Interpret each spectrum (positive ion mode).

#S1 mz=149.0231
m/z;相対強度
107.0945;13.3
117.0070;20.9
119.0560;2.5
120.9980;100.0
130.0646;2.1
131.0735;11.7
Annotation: Best ion formula, uncertain: C8H5O3+. A better scan would help confirm this. Much of the strong signal is not assigned to this ion. RT 462 s.

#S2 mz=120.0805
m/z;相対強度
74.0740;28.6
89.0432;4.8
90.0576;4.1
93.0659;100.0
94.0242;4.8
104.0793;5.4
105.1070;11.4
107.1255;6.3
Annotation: Best ion formula, uncertain: C8H10N+. A better scan would help confirm this. Much of the strong signal is not assigned to this ion. RT 498 s.

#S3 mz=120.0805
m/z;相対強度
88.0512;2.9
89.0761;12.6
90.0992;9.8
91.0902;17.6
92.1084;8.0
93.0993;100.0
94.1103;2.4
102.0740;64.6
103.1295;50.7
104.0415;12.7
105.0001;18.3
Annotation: Composition C8H10N+; not identified further. A better scan would help confirm this. Much of the strong signal is not assigned to this ion. RT 468 s.

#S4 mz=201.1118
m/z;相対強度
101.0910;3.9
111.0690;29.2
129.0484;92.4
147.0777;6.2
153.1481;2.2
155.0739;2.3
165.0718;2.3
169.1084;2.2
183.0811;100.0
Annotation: Best ion formula, uncertain: C10H17O4+. A better scan would help confirm this. Much of the strong signal is not assigned to this ion. RT 426 s.

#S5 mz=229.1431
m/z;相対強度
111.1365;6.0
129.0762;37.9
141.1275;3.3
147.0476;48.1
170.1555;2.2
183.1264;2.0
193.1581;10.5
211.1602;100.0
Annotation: Composition C12H21O4+; not identified further. A better scan would help confirm this. Much of the strong signal is not assigned to this ion. RT 464 s.

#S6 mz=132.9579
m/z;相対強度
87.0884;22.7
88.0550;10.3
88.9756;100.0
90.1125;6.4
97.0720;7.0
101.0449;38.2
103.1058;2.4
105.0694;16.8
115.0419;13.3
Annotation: Likely inorganic or metal-containing ion. A better scan would help confirm this. Confidence 0.62. RT 466 s.

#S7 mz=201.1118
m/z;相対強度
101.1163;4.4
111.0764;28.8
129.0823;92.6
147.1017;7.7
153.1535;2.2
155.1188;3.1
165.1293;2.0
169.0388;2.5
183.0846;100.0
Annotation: Best ion formula, uncertain: C10H17O4+. A better scan would help confirm this. Much of the strong signal is not assigned to this ion. RT 447 s.

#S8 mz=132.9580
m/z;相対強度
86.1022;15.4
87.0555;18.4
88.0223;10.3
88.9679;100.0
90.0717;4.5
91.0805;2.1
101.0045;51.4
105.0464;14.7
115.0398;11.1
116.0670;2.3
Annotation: Likely inorganic or metal-containing ion. A better scan would help confirm this. Confidence 0.67. RT 495 s.

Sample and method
Sample origin: Homo sapiens
Mass spectrometer: LTQ Orbitrap Velos (Thermo Scientific)
Preparation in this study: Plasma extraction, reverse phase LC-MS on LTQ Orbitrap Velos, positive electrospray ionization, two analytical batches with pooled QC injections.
Material: maternal plasma
Title: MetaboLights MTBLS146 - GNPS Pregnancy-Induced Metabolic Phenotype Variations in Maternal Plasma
